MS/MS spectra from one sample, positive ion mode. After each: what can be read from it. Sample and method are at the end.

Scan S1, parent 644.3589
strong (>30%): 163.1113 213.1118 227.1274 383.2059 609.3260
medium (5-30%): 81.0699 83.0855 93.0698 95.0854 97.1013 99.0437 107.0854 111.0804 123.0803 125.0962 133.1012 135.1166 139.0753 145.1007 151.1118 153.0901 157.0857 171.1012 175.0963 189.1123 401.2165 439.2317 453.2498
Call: Fragments with one fitting formula: 151.1118 C10H15O+, 145.1007 C11H13+, 135.1166 C10H15+, 133.1012 C10H13+, 111.0804 C7H11O+, 107.0854 C8H11+, 97.1013 C7H13+, 95.0854 C7H11+, 93.0698 C7H9+, 83.0855 C6H11+, 81.0699 C6H9+. No confident formula. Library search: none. RT = 323 s

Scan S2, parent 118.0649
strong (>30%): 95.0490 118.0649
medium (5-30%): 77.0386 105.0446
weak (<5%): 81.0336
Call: Best ion formula, uncertain: C8H8N+. RT = 325 s

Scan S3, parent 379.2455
strong (>30%): 167.0700 [C9H11O3+] 209.1168 [C12H17O3+] 379.2457 [precursor]
medium (5-30%): 81.0699 [C6H9+] 93.0698 [C7H9+] 95.0854 [C7H11+] 97.0647 [C6H9O+] 105.0697 [C8H9+] 107.0854 [C8H11+] 119.0851 [C9H11+] 121.0646 [C8H9O+] 121.1011 123.0803 125.0596 [C7H9O2+] 125.0960 133.1008 [C10H13+] 135.1167 [C10H15+] 149.0592 [C9H9O2+] 149.0961 [C10H13O+] 153.0906 [C9H13O2+] 183.1376 [C11H19O2+] 191.1063 [C12H15O2+] 338.1081 361.2365 [C22H33O4+ (H2O lost)]
weak (<5%): 109.0647 [C7H9O+] 109.1012 [C8H13+] 135.0805 147.1164 [C11H15+]
Call: Best ion formula, uncertain: C22H35O5+. This scan alone may not settle the call. Estimated probability 0.69. RT = 325 s

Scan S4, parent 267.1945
strong (>30%): 197.0117 225.1846 [C14H25O2+ (C2H2O lost)] 249.1849 [C16H25O2+ (H2O lost)] 267.1954 [precursor]
medium (5-30%): 79.0544 [C6H7+] 81.0699 [C6H9+] 93.0696 [C7H9+] 95.0855 [C7H11+] 97.0648 [C6H9O+] 99.0805 [C6H11O+] 105.0697 [C8H9+] 107.0853 [C8H11+] 109.0645 [C7H9O+] 109.1011 [C8H13+] 119.0853 [C9H11+] 121.1007 123.0801 125.0593 [C7H9O2+] 133.1014 [C10H13+] 149.0962 [C10H13O+] 179.0011 207.1749 [C14H23O+ (C2H4O2 lost)] 209.1168 [C12H17O3+ (C4H10 lost)] 215.0225 221.1900 [C15H25O+ (CH2O2 lost)] 225.1267 239.2002 [C15H27O2+ (CO lost)] 249.1473
Call: Ion formula C16H27O3+; adduct and structure open. Estimated probability 0.99. RT = 325 s

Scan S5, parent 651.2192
strong (>30%): 337.1042 [C18H18NaO5+]
medium (5-30%): 463.2834
weak (<5%): 95.0857 97.1015 111.0794 125.0964 143.8749 154.0956 165.0937 233.7668 443.7867 457.0385
Call: Best ion formula, uncertain: C36H36NaO10+. Estimated probability 0.72. RT = 326 s

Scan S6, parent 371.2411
strong (>30%): 83.0855 [C6H11+] 97.1011 [C7H13+] 107.0854 [C8H11+] 109.1011 [C8H13+] 125.0960 127.1116 [C8H15O+] 189.1119 [C9H17O4+] 371.2422 [precursor]
medium (5-30%): 79.0543 [C6H7+] 81.0699 [C6H9+] 93.0700 [C7H9+] 95.0854 [C7H11+] 111.0804 [C7H11O+] 135.0802 143.1065 [C8H15O2+] 153.0911 [C9H13O2+] 171.1012 [C9H15O3+] 173.1172 [C9H17O3+] 227.1275 [C12H19O4+]
weak (<5%): 83.0490 [C5H7O+] 85.0647 91.0542 119.0853 [C9H11+] 137.0962 155.1064 [C9H15O2+] 199.1323 [C11H19O3+] 229.1435 [C12H21O4+] 245.0686
Call: Ion C20H35O6+, likely [M+H]+ of C20H34O6; structure open. Estimated probability 0.81. RT = 326 s

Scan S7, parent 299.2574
strong (>30%): 81.0700 [C6H9+] 83.0856 [C6H11+] 95.0854 [C7H11+] 97.1011 [C7H13+] 107.0854 [C8H11+] 109.1010 [C8H13+] 121.1012 133.1011 [C10H13+] 135.1163 [C10H15+] 217.1945 [C16H25+ (C2H10O3 lost)] 235.2053 [C16H27O+ (C2H8O2 lost)]
medium (5-30%): 79.0542 [C6H7+] 85.1011 [C6H13+] 93.0701 [C7H9+] 97.0648 [C6H9O+] 99.0914 100.0754 105.0698 [C8H9+] 111.0804 [C7H11O+] 111.1166 [C8H15+] 119.0852 [C9H11+] 123.1168 [C9H15+] 125.0961 137.0958 [C9H13O+] 137.1320 [C10H17+] 147.1167 [C11H15+] 161.1326 [C12H17+] 175.0963
Call: Ion C18H35O3+, likely [M+H]+ of C18H34O3; structure open. Estimated probability 0.77. RT = 327 s.
Possible structures for C18H34O3 [M+H]+ (probability): FA 18:1+1O, CCCCCCCCC1OC1CCCCCCCC(=O)O: 0.30 | 10-Oxooctadecanoic acid, CCCCCCCCC(=O)CCCCCCCCC(=O)O: 0.05 | 12-Oxooctadecanoic acid, CCCCCCC(=O)CCCCCCCCCCC(=O)O: 0.04 | other: 0.61

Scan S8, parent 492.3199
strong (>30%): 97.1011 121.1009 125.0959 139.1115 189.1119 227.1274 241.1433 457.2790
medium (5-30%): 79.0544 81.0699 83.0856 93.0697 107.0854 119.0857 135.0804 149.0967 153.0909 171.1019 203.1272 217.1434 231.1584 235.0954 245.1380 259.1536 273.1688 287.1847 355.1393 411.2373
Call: Fragments with one fitting formula: 171.1019 C9H15O3+, 149.0967 C10H13O+, 139.1115 C9H15O+, 119.0857 C9H11+, 107.0854 C8H11+, 97.1011 C7H13+, 93.0697 C7H9+, 83.0856 C6H11+, 81.0699 C6H9+, 79.0544 C6H7+. No confident formula. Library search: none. RT = 327 s

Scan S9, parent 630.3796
strong (>30%): 97.1011 [C7H13+] 125.0961 163.1115 [C11H15O+] 189.1117 [C9H17O4+] 227.1276 [C12H19O4+] 369.2265 [C20H33O6+]
medium (5-30%): 79.0542 [C6H7+] 81.0699 [C6H9+] 83.0855 [C6H11+] 93.0699 [C7H9+] 95.0856 [C7H11+] 107.0856 [C8H11+] 109.1012 [C8H13+] 119.0851 [C9H11+] 121.1010 133.1008 [C10H13+] 135.0806 135.1166 [C10H15+] 145.1014 [C11H13+] 153.0906 [C9H13O2+] 171.1012 [C9H15O3+] 181.1220 [C11H17O2+] 245.1390 [C12H21O5+] 283.1536 [C15H23O5+] 387.2373 [C20H35O7+] 425.2514 [C23H37O7+] 453.2486 [C24H37O8+] 595.3481 [C32H51O10+ (H2O + NH3 lost)]
Call: Ion C32H56NO11+, likely [M+NH4]+ of C32H52O11; structure open. Estimated probability 0.75. RT = 329 s

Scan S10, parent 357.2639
strong (>30%): 83.0855 [C6H11+] 93.0697 [C7H9+] 95.0854 [C7H11+] 97.1012 [C7H13+] 107.0853 [C8H11+] 109.1011 [C8H13+] 121.0647 [C8H9O+] 121.1008 125.0960 149.0959 [C10H13O+] 150.0994 217.1441 [C11H21O4+]
medium (5-30%): 79.0543 [C6H7+] 81.0700 [C6H9+] 91.0539 [C7H7+] 99.0805 [C6H11O+] 107.0488 [C7H7O+] 109.0649 [C7H9O+] 117.0698 [C9H9+] 122.0682 123.0800 131.0858 [C10H11+] 135.0803 153.0910 [C9H13O2+] 167.1061 [C10H15O2+] 173.1173 [C9H17O3+] 189.1119 [C9H17O4+] 208.1403
Call: Ion C20H37O5+, likely [M+H]+ of C20H36O5; structure open. Estimated probability 0.76. RT = 329 s

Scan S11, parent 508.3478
strong (>30%): 109.1011 [C8H13+] 125.0959 227.1277 [C12H19O4+] 399.2378
medium (5-30%): 79.0543 [C6H7+] 81.0698 [C6H9+] 83.0858 [C6H11+] 89.0597 [C4H9O2+] 92.0516 93.0697 [C7H9+] 95.0855 [C7H11+] 97.1011 [C7H13+] 107.0855 [C8H11+] 135.0803 143.1066 [C8H15O2+] 145.0225 154.1232 [C9H16NO+] 155.1059 [C9H15O2+] 171.1017 [C9H15O3+] 173.1171 [C9H17O3+] 189.1116 [C9H17O4+] 211.1317 [C12H19O3+] 262.1954 265.8459 317.6629 416.2606
weak (<5%): 105.0971 108.9853
Call: Best ion formula, uncertain: C25H50NO9+. Estimated probability 0.62. RT = 330 s

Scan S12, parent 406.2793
strong (>30%): 97.1011 [C7H13+] 125.0959 127.1115 [C8H15O+] 189.1121 [C9H17O4+] 201.1482 [C11H21O3+] 227.1275 245.1382 [C12H21O5+] 371.2424 [C20H35O6+ (H2O + NH3 lost)]
medium (5-30%): 81.0700 [C6H9+] 83.0855 [C6H11+] 107.0850 [C8H11+] 109.1011 [C8H13+] 135.0803 143.1061 [C8H15O2+] 149.0595 [C9H9O2+] 171.1012 [C9H15O3+]
weak (<5%): 79.0545 [C6H7+] 93.0696 [C7H9+] 95.0853 111.0805 133.1011 145.1228 153.0909 [C9H13O2+] 223.0957 368.2896
Call: Best ion formula, uncertain: C20H40NO7+. RT = 330 s

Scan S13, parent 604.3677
strong (>30%): 97.1010 [C7H13+] 109.1011 [C8H13+] 125.0960 189.1119 [C9H17O4+] 227.1275 [C12H19O4+] 399.2374 [C21H35O7+]
medium (5-30%): 81.0701 [C6H9+] 83.0856 [C6H11+] 95.0854 [C7H11+] 107.0855 [C8H11+] 135.0803 153.0913 [C9H13O2+] 171.1014 [C9H15O3+] 245.1379 [C12H21O5+] 381.2259 [C21H33O6+] 397.2218 [C21H33O7+] 415.2318 [C21H35O8+] 551.3203 [C30H47O9+ (2 H2O + NH3 lost)] 569.3298 [C30H49O10+ (H2O + NH3 lost)]
weak (<5%): 79.0542 [C6H7+] 83.0493 [C5H7O+] 93.0698 [C7H9+] 111.0805 [C7H11O+] 119.0851 137.0963 143.1060 155.1065 229.1427 [C12H21O4+]
Call: Best ion formula, uncertain: C30H54NO11+. RT = 331 s

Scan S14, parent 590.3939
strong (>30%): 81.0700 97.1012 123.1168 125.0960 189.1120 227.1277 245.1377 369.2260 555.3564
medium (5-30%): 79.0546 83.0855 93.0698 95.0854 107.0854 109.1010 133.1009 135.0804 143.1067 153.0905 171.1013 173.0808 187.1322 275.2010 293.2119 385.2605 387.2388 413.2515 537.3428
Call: Losses from the precursor: H2O + NH3 to 555.3564. Fragments with one fitting formula: 143.1067 C8H15O2+, 133.1009 C10H13+, 123.1168 C9H15+, 109.1010 C8H13+, 107.0854 C8H11+, 97.1012 C7H13+, 95.0854 C7H11+, 93.0698 C7H9+, 83.0855 C6H11+, 81.0700 C6H9+, 79.0546 C6H7+. No confident formula. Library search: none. RT = 332 s

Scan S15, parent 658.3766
strong (>30%): 125.0960 227.1275 [C12H19O4+] 397.2212 [C21H33O7+]
medium (5-30%): 83.0856 [C6H11+] 93.0699 [C7H9+] 97.1010 [C7H13+] 107.0854 [C8H11+] 135.1166 [C10H15+] 145.1010 [C11H13+] 153.0908 [C9H13O2+] 163.1116 [C11H15O+] 171.1016 [C9H15O3+] 181.1216 [C11H17O2+] 189.1118 [C9H17O4+] 245.1385 [C12H21O5+] 415.2319 [C21H35O8+] 453.2478 [C24H37O8+] 623.3412 [C33H51O11+ (H2O + NH3 lost)]
weak (<5%): 79.0542 [C6H7+] 81.0698 [C6H9+] 95.0854 [C7H11+] 109.1011 119.0854 121.1011 135.0801 143.1062 209.1169 283.1533
Call: Best ion formula, uncertain: C33H56NO12+. This scan alone may not settle the call. Estimated probability 0.71. RT = 333 s

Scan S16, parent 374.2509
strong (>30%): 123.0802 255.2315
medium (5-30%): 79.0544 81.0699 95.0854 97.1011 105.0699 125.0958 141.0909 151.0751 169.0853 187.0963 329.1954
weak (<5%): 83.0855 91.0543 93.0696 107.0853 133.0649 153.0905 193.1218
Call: Fragments with one fitting formula: 141.0909 C8H13O2+, 105.0699 C8H9+, 97.1011 C7H13+, 95.0854 C7H11+, 81.0699 C6H9+, 79.0544 C6H7+. No confident formula. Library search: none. RT = 334 s

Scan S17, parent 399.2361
strong (>30%): 97.1010 [C7H13+] 109.1010 [C8H13+] 125.0959 149.0959 [C10H13O+] 189.1118 [C9H17O4+] 399.2372 [precursor]
medium (5-30%): 79.0543 [C6H7+] 81.0699 [C6H9+] 83.0855 [C6H11+] 91.0541 [C7H7+] 93.0698 [C7H9+] 95.0854 [C7H11+] 107.0854 [C8H11+] 111.0804 [C7H11O+] 119.0854 [C9H11+] 121.0645 [C8H9O+] 135.0801 153.0906 [C9H13O2+] 155.1064 [C9H15O2+] 171.1010 [C9H15O3+] 173.1171 [C9H17O3+] 227.1273 [C12H19O4+] 317.2098 [C20H29O3+ (CH6O4 lost)]
weak (<5%): 85.0648 [C5H9O+] 109.0645 [C7H9O+] 137.0959 [C9H13O+] 143.1066 207.1376
Call: Best ion formula, uncertain: C21H35O7+. May be an in-source fragment. Estimated probability 0.87. RT = 335 s

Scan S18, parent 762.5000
strong (>30%): 97.1010 [C7H13+] 125.0959 189.1119 [C9H17O4+] 227.1275 [C12H19O4+] 399.2380 [C21H35O7+]
medium (5-30%): 81.0698 [C6H9+] 83.0858 [C6H11+] 93.0699 [C7H9+] 95.0492 [C6H7O+] 107.0856 [C8H11+] 109.1010 [C8H13+] 119.0852 [C9H11+] 121.1010 135.0801 143.1063 [C8H15O2+] 153.0909 [C9H13O2+] 171.1013 [C9H15O3+] 199.1690 [C12H23O2+] 245.1373 [C12H21O5+] 255.9984 277.2159 [C18H29O2+] 381.2281 [C21H33O6+] 397.2205 [C21H33O7+] 415.2318 [C21H35O8+] 549.7000 551.3183 569.3327 591.3513
Call: Ion C39H72NO13+, likely [M+NH4]+ of C39H68O13; structure open. Estimated probability 0.73. RT = 335 s

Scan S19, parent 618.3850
strong (>30%): 97.1011 [C7H13+] 125.0960 189.1119 [C9H17O4+] 227.1275 [C12H19O4+] 397.2215 [C21H33O7+] 413.2528 [C22H37O7+] 583.3468 [C31H51O10+ (H2O + NH3 lost)]
medium (5-30%): 79.0542 [C6H7+] 81.0700 [C6H9+] 83.0856 [C6H11+] 93.0698 [C7H9+] 107.0854 [C8H11+] 109.1011 [C8H13+] 111.0803 [C7H11O+] 123.1166 [C9H15+] 133.1010 [C10H13+] 135.0801 153.0906 [C9H13O2+] 171.1013 [C9H15O3+] 187.1326 [C10H19O3+] 243.1595 [C13H23O4+] 245.1379 [C12H21O5+] 395.2428 [C22H35O6+] 415.2326 [C21H35O8+]
weak (<5%): 143.1065 151.1117 389.1601 565.3353
Call: Best ion formula, uncertain: C31H56NO11+. RT = 335 s

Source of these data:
Study organism: Homo sapiens
Mass spectrometer: Q Exactive
Extract: ethanol
Material: surface swab
Setting: house
Study: Homechem LCMS data
Accession: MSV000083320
